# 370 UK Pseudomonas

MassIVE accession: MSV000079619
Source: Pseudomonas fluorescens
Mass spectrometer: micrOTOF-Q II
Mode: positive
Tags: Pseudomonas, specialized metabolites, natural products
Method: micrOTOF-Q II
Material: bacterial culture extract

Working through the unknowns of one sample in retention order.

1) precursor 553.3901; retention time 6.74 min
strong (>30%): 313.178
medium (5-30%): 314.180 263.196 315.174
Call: Likely formula C30H58O5S ([M+Na]+, ion C30H58NaO5S+).
Ranked candidates for C30H58O5S [M+Na]+: Didodecyl 3,3'-sulphinylbispropionate, CCCCCCCCCCCCOC(=O)CC[S+]([O-])CCC(=O)OCCCCCCCCCCCC: 0.37; other: 0.63
Peak formulas, by exact mass: 263.196 = C15H28NaO2+; 313.178 = C15H30NaO3S+

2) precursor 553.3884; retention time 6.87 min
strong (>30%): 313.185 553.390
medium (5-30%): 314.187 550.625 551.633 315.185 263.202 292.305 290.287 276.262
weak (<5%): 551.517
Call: Ion formula probably C30H58NaO5S+.
Ranked candidates for C30H58O5S [M+Na]+: Didodecyl 3,3'-sulphinylbispropionate, CCCCCCCCCCCCOC(=O)CC[S+]([O-])CCC(=O)OCCCCCCCCCCCC: 0.37; other: 0.63
Peak formulas, by exact mass: 313.185 = C17H29O3S+; 553.390 = C30H58NaO5S+ precursor

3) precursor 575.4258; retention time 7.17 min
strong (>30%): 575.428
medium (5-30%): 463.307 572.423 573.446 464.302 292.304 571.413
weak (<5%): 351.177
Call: Ion formula probably C33H60NaO6+. This scan alone may not settle the call.

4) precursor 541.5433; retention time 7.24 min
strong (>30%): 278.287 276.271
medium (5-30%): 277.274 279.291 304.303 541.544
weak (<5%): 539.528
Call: Formula candidates: C37H69N2+ (score 0.23, explains 100%).

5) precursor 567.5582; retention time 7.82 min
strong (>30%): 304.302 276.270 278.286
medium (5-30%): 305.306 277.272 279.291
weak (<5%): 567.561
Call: Formula candidates: C39H71N2+ (score 0.17, explains 87%).

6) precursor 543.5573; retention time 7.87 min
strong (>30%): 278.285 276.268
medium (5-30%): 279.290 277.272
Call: Formula candidates: C37H71N2+ (score 0.19, explains 73%).

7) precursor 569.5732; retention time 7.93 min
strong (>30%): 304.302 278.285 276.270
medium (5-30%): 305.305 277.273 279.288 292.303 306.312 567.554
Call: Formula candidates: C39H73N2+ (score 0.18, explains 71%).

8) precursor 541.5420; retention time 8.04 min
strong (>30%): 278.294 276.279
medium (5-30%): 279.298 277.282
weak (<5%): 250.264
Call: Formula candidates: C37H69N2+ (score 0.11, explains 63%).

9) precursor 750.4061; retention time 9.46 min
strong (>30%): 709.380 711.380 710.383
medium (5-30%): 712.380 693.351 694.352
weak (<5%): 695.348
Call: Formula candidates: C46H56NO8+ (score 0.11, explains 88%).

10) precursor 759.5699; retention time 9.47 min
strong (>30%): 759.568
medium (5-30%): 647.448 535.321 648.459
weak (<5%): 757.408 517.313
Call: Formula candidates: C53H75O3+ (score 0.10, explains 86%).
